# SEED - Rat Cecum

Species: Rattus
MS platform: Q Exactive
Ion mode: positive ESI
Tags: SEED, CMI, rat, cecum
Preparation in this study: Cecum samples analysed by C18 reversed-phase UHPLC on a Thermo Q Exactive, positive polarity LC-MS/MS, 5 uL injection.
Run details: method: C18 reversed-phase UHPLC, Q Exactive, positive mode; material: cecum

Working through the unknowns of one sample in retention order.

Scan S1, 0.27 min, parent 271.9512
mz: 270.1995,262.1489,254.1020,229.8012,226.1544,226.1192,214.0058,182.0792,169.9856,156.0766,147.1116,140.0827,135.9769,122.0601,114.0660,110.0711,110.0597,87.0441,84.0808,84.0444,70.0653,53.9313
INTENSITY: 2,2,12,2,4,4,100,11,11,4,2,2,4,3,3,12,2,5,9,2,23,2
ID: By mass alone: 70.0653 C4H8N+. No confident formula. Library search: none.

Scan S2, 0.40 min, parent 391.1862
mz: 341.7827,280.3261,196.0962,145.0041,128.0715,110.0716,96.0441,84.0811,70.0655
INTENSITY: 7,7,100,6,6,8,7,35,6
annotation: -,-,C10H14NO3+ (C10H13NO3 lost),-,-,-,C5H6NO+,C5H10N+,C4H8N+
ID: Ion formula probably C20H27N2O6+.

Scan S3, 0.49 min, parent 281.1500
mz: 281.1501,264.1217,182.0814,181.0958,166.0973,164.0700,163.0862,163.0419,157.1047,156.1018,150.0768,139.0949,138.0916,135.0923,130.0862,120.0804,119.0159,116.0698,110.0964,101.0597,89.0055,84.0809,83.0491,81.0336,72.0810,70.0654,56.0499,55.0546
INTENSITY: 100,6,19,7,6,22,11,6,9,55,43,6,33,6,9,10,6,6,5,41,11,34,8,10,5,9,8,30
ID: Losses from the precursor: C6H10O4 to 135.0923. By mass alone: 156.1018 C8H14NO2+, 138.0916 C8H12NO+, 130.0862 C6H12NO2+, 120.0804 C8H10N+, 116.0698 C5H10NO2+, 110.0964 C7H12N+, 101.0597 C5H9O2+, 84.0809 C5H10N+, 83.0491 C5H7O+, 81.0336 C5H5O+, 72.0810 C4H10N+, 70.0654 C4H8N+, 56.0499 C3H6N+, 55.0546 C4H7+. No confident formula. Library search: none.

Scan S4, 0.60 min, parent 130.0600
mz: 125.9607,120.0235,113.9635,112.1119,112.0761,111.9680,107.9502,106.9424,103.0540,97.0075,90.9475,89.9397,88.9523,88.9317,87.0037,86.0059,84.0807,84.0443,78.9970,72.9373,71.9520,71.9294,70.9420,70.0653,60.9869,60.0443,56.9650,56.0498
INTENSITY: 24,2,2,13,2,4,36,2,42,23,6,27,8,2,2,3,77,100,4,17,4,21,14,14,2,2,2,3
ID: By mass alone: 84.0443 C4H6NO+. No confident formula. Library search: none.

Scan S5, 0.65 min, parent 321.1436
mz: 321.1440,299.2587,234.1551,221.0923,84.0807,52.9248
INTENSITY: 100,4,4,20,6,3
annotation: precursor,-,-,C11H13N2O3+ (C5H8O2 lost),C5H10N+,-
ID: Ion formula probably C16H21N2O5+.

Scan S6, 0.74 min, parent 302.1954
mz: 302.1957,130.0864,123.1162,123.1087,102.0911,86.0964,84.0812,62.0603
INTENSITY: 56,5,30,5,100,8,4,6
annotation: precursor,C6H12NO2+ (C9H16O3 lost),C9H15+ (C6H13NO5 lost),-,C5H12NO+,C5H12N+,-,C2H8NO+
ID: [M+H]+ of C15H27NO5; best candidate, uncertain: CC1(C)CC(OC(=O)CCC(=O)O)CC(C)(C)N1CCO.
Possible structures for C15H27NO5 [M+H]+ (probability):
CC1(C)CC(OC(=O)CCC(=O)O)CC(C)(C)N1CCO (63%)
CC1(C)CC(O)CC(C)(C)N1CCOC(=O)CCC(=O)O (5%)
CCON1C(C)(C)CC(OC(=O)CCC(=O)O)CC1(C)C (4%)
CC(O)N1C(C)(C)CC(OC(=O)CCC(=O)O)CC1(C)C (3%)
something else (25%)

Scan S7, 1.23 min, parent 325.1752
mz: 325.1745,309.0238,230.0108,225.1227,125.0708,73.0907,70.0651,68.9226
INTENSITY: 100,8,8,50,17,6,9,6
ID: By mass alone: 125.0708 C6H9N2O+, 70.0651 C4H8N+. Candidate ion formulas, none certain: C16H25N2O5+, score 0.40. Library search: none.

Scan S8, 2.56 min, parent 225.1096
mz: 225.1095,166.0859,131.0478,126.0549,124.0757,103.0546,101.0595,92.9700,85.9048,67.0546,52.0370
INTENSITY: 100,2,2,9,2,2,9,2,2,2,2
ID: By mass alone: 101.0595 C5H9O2+, 67.0546 C5H7+. No confident formula. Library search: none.

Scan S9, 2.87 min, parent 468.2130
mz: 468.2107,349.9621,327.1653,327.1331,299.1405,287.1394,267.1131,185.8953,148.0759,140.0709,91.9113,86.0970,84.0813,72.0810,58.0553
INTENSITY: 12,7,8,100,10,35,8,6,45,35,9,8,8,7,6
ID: By mass alone: 140.0709 C7H10NO2+, 84.0813 C5H10N+, 72.0810 C4H10N+. Candidate ion formulas, none certain: C20H35N3NaO6S+, score 0.21. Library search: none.

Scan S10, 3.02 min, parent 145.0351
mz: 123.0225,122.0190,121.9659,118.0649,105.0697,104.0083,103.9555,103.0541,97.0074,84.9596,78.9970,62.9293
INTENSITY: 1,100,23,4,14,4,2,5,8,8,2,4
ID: No confident formula. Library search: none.

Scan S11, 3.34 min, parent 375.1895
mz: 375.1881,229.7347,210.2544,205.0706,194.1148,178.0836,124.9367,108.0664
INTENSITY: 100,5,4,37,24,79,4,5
annotation: precursor,-,-,C9H12NNaO3+•,C9H17NNaO2+ (C9H11NO3 lost),C8H13NNaO2+ (C10H15NO3 lost),-,-
ID: Ion formula probably C18H28N2NaO5+.

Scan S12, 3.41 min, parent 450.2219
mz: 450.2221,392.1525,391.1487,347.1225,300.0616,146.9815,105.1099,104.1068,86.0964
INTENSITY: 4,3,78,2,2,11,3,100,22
annotation: precursor,-,C15H29NaO8P+ (C3H9N lost),-,-,C2H5NaO4P+,-,C5H14NO+,C5H12N+
ID: Tentatively the lipid LPC 10:0;O (C18H38NO8P, [M+Na]+).

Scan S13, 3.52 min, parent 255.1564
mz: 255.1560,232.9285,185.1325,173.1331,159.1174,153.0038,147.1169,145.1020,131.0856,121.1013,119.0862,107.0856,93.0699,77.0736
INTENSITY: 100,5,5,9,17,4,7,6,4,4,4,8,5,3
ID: No confident formula. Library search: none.

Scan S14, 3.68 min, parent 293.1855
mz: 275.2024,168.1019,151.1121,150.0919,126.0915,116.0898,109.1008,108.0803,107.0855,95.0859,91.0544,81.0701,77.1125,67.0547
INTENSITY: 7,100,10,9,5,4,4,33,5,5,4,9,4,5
annotation: -,C9H14NO2+ (C7H11NO lost),C10H15O+ (C6H10N2O2 lost),C9H12NO+ (C7H13NO2 lost),C7H12NO+ (C9H13NO2 lost),-,C8H13+ (C8H12N2O3 lost),C7H10N+ (C9H15NO3 lost),C8H11+ (C8H14N2O3 lost),C7H11+ (C9H14N2O3 lost),C7H7+,C6H9+,-,C5H7+
ID: Composition C16H25N2O3+; not identified further. A better scan would help confirm this.

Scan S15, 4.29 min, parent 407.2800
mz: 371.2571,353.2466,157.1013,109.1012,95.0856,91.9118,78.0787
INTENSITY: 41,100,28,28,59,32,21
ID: By mass alone: 157.1013 C12H13+, 109.1012 C8H13+, 95.0856 C7H11+. Candidate ion formulas, none certain: C24H39O5+, score 0.20. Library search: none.

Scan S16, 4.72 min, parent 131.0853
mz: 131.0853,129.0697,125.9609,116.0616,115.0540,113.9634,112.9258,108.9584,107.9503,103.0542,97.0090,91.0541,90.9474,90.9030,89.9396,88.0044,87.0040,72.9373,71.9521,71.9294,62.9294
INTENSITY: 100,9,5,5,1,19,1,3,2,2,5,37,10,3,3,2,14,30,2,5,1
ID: Ion formula probably C10H11+.

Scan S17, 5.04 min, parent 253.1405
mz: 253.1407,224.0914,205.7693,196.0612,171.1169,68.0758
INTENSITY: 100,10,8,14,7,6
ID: Ion formula probably C12H22NaO4+. This ion alone may not settle the call.

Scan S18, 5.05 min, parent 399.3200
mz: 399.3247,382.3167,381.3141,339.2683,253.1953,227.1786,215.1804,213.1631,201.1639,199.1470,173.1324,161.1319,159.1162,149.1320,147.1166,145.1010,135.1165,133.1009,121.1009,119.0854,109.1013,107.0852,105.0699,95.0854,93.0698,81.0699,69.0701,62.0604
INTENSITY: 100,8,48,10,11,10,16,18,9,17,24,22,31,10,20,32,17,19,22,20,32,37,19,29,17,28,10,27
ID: By mass alone: 173.1324 C13H17+, 161.1319 C12H17+, 159.1162 C12H15+, 149.1320 C11H17+, 147.1166 C11H15+, 145.1010 C11H13+, 135.1165 C10H15+, 133.1009 C10H13+, 121.1009 C9H13+, 119.0854 C9H11+, 109.1013 C8H13+, 107.0852 C8H11+, 105.0699 C8H9+, 95.0854 C7H11+, 93.0698 C7H9+, 81.0699 C6H9+, 69.0701 C5H9+, 62.0604 C2H8NO+. No confident formula. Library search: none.

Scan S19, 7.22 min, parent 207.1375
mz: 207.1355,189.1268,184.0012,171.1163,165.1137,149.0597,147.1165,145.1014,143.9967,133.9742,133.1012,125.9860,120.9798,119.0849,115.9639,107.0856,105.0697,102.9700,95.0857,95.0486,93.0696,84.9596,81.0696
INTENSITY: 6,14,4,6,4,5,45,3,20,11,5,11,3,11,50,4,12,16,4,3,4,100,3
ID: Ion formula probably C13H19O2+. This spectrum alone may not be enough to confirm it. Some main peaks are unassigned, so the spectrum may be mixed.

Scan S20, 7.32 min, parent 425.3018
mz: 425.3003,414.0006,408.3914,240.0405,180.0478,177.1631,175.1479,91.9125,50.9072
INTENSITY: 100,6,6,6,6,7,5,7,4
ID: [M+Na]+ of C26H42O3; best candidate, uncertain: CP 55, CCCCCCC(C)(C)c1ccc(C2CC(O)CC3CCC(CO)CC32)c(O)c1.
